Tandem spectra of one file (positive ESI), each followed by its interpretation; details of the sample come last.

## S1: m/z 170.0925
68.0493:4
81.0445:4
83.0603:25 <C4H7N2+ from *c1cn(C)cn1>
96.0681:14
97.0758:5 <C5H9N2+ from *Cc1cn(C)cn1>
109.0760:16 <C6H9N2+>
111.0916:5 <C6H11N2+>
124.0866:100 <C6H10N3+>
125.0705:3
128.9531:5
170.0921:12 <C7H12N3O2+ precursor>
What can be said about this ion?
[M+H]+ of C7H11N3O2, probably 1-Methyl-L-histidine, Cn1cnc(CC(N)C(=O)O)c1. Class: Carboxylic acids and derivatives. Estimated probability 0.87. Retention 9.1 min.
Ranked candidates for C7H11N3O2 [M+H]+: 1-Methyl-L-histidine, Cn1cnc(CC(N)C(=O)O)c1 0.87 | not listed 0.13

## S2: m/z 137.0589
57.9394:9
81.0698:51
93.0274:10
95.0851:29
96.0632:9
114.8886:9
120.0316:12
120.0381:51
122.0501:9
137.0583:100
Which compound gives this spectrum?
Losses from the precursor: NH3 to 120.0316. Low-mass fragments fit 81.0698 C6H9+. No formula scored well. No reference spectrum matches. Retention 1.7 min.

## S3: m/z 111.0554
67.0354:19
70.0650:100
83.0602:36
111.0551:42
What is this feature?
Ion formula probably C5H7N2O+. Retention 8.1 min.

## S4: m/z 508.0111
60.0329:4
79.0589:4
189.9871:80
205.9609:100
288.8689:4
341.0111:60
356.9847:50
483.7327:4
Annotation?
Reads as inorganic or metal-containing ion. Estimated probability 0.80. Retention 1.5 min.

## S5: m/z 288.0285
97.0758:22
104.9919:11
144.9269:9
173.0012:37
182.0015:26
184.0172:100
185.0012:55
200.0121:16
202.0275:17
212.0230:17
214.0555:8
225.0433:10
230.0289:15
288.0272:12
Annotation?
Probably not a sample metabolite as such: iron adduct ion, FeC10H16O6+. Estimated probability 0.53. Retention 6.2 min.

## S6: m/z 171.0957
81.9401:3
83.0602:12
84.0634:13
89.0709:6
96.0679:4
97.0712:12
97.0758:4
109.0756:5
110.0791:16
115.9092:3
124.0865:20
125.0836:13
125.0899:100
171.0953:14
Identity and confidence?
Composition C7H12N3O2+; not identified further. What was isolated is the M+1 isotope of that ion. Retention 6.0 min.

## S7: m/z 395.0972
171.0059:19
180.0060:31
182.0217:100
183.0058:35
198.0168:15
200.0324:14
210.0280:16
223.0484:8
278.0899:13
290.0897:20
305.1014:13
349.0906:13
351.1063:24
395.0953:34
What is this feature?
Losses from the precursor: CO2 to 351.1063, CH2O2 to 349.0906. No formula scored well. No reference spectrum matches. Retention 6.2 min.

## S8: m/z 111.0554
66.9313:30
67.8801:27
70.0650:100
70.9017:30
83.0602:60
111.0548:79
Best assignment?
Ion formula probably C5H7N2O+. Retention 7.3 min.

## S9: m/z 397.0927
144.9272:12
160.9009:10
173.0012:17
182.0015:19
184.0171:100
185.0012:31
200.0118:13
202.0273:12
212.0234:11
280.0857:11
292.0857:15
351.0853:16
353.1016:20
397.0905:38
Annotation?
Losses from the precursor: CO2 to 353.1016, CH2O2 to 351.0853. No formula scored well. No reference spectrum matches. Retention 6.1 min.

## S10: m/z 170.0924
81.0445:3
83.0603:23 <C4H7N2+ from *c1cn(C)cn1>
96.0680:13
97.0757:6 <C5H9N2+ from *Cc1cn(C)cn1>
109.0758:16 <C6H9N2+>
124.0866:100 <C6H10N3+>
170.0917:12 <C7H12N3O2+ precursor>
Best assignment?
[M+H]+ of C7H11N3O2, probably 1-Methyl-L-histidine, Cn1cnc(CC(N)C(=O)O)c1. Class: Carboxylic acids and derivatives. Estimated probability 0.88. Retention 7.9 min.
Ranked candidates for C7H11N3O2 [M+H]+: 1-Methyl-L-histidine, Cn1cnc(CC(N)C(=O)O)c1 0.88 | not listed 0.12

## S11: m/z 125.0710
81.0447:34 <C4H5N2+>
84.0443:6 <C4H6NO+>
96.0681:100
97.0759:56 <C5H9N2+>
125.0707:82 <C6H9N2O+ precursor>
Which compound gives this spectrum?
C6H9N2O+; most likely C6H8N2O as [M+H]+. No structure assigned. Class: Azoles. This scan alone may not settle the call. Estimated probability 0.91. Retention 7.7 min.
Ranked candidates for C6H8N2O [M+H]+: 2-(3-methylimidazol-4-yl)acetaldehyde, Cn1cncc1CC=O 0.33 | Cn1cnc(CC=O)c1 0.17 | 4-methylpyrazine-1-carbaldehyde, CN1C=CN(C=O)C=C1 0.03 | not listed 0.47

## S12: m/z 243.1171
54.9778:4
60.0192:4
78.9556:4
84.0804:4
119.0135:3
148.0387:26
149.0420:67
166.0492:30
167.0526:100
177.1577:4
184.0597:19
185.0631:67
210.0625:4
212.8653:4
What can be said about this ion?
Ion formula probably C10H16N3O4+. What was isolated is the M+1 isotope of that ion. Retention 0.6 min.

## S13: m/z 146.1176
52.5689:5
86.0963:100 <C5H12N+>
104.4964:7
104.9920:18
146.1171:12 <C7H16NO2+ precursor>
Which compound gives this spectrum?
Composition C7H16NO2+; not identified further. Class: Carboxylic acids and derivatives. This scan alone may not settle the call. Estimated probability 0.98. Retention 1.9 min.

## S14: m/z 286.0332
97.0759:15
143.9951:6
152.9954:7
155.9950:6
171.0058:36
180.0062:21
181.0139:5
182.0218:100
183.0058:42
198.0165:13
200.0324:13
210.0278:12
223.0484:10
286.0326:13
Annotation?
Losses from the precursor: C3H2O3 to 200.0324. Formula candidates: C8H17NO4PS2+ 0.10. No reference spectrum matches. Retention 6.3 min.

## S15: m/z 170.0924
81.0446:4
83.0603:21 <C4H7N2+ from *c1cn(C)cn1>
96.0681:12
97.0759:7 <C5H9N2+ from *Cc1cn(C)cn1>
109.0759:15 <C6H9N2+>
124.0866:100 <C6H10N3+>
170.0918:14 <C7H12N3O2+ precursor>
Identity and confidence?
[M+H]+ of C7H11N3O2, probably 1-Methyl-L-histidine, Cn1cnc(CC(N)C(=O)O)c1. Class: Carboxylic acids and derivatives. Estimated probability 0.88. Retention 6.1 min.
Ranked candidates for C7H11N3O2 [M+H]+: 1-Methyl-L-histidine, Cn1cnc(CC(N)C(=O)O)c1 0.88 | not listed 0.12

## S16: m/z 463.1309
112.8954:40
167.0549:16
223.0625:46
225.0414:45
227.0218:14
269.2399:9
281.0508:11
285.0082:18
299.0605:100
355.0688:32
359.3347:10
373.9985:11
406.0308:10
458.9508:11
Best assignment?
No formula scored well. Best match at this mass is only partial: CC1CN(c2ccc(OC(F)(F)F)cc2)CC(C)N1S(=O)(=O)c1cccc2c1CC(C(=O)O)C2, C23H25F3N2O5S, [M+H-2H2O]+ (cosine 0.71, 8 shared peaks). Retention 0.5 min.

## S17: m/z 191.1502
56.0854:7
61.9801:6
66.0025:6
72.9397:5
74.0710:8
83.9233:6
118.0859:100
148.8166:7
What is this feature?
Low-mass fragments fit 118.0859 C5H12NO2+, 74.0710 C2H8N3+. Formula candidates: C7H19N4O2+ 0.19. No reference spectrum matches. Retention 3.1 min.

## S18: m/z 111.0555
50.9508:3
57.9262:4
70.0648:13
83.0602:51 <C4H7N2+>
111.0551:100 <C5H7N2O+ precursor>
What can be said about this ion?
C5H7N2O+; most likely C5H6N2O as [M+H]+. No structure assigned. Estimated probability 0.76. Retention 0.7 min.

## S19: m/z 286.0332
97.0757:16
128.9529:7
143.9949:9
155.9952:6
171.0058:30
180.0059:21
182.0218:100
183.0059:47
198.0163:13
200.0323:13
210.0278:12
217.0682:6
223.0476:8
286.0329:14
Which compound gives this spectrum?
Losses from the precursor: C3H2O3 to 200.0323. No formula scored well. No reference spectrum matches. Retention 8.0 min.

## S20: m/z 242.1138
138.0545:4 <C7H8NO2+>
148.0388:76 <C8H6NO2+>
166.0493:100 <C8H8NO3+>
184.0597:71 <C8H10NO4+>
What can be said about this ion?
Ion formula probably C10H16N3O4+. Estimated probability 0.89. Retention 0.6 min.

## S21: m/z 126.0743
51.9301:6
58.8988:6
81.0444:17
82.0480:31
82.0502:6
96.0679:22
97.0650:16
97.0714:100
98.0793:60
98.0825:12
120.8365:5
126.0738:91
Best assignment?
Composition C6H9N2O+; not identified further. What was isolated is the M+1 isotope of that ion. Retention 1.0 min.

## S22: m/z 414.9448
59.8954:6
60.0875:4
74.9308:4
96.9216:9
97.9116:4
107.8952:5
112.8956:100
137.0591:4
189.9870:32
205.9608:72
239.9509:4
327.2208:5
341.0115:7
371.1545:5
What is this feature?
Reads as inorganic or metal-containing ion. Estimated probability 0.65. Retention 1.5 min.

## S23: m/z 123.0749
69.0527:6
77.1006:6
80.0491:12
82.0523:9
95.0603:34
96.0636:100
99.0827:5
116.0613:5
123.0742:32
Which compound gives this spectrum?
Losses from the precursor: HCN to 96.0636. No formula scored well. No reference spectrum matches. Retention 0.7 min.

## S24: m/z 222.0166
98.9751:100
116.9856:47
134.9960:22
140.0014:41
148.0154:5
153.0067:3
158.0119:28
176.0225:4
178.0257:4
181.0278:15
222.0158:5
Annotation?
Ion formula probably C8H9KNO4+. This ion alone may not settle the call. Some main peaks are unassigned, so the spectrum may be mixed. Retention 0.6 min.

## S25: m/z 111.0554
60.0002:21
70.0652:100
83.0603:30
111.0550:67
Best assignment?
Ion formula probably C5H7N2O+. Retention 8.4 min.

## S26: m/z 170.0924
52.9253:6
70.9536:6
73.0361:6
77.9203:6
83.0601:17 <C4H7N2+ from *c1cn(C)cn1>
96.0679:16
97.0756:6 <C5H9N2+ from *Cc1cn(C)cn1>
97.9891:6
102.9637:6
109.0756:13 <C6H9N2+>
111.0913:8 <C6H11N2+>
124.0866:100 <C6H10N3+>
155.1834:5
170.0917:13 <C7H12N3O2+ precursor>
What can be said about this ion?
[M+H]+ of C7H11N3O2, probably 1-Methyl-L-histidine, Cn1cnc(CC(N)C(=O)O)c1. Class: Carboxylic acids and derivatives. Estimated probability 0.84. Retention 9.8 min.
Ranked candidates for C7H11N3O2 [M+H]+: 1-Methyl-L-histidine, Cn1cnc(CC(N)C(=O)O)c1 0.84 | not listed 0.16

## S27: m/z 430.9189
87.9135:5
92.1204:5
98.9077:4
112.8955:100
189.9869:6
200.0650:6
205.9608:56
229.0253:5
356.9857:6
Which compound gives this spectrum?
Reads as inorganic or metal-containing ion. Estimated probability 0.65. Retention 1.5 min.

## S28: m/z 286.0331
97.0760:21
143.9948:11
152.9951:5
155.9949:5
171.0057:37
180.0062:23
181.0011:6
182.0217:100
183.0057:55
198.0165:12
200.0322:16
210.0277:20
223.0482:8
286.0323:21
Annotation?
Losses from the precursor: C3H2O3 to 200.0322. Formula candidates: C8H17NO4PS2+ 0.10. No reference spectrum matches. Retention 7.3 min.

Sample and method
Mass spectrometer: Thermo Fusion
Material: metabolite standards
Method: positive ion mode
Run type: standard
Dataset: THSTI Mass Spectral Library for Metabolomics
Tags: metabolomics, standards
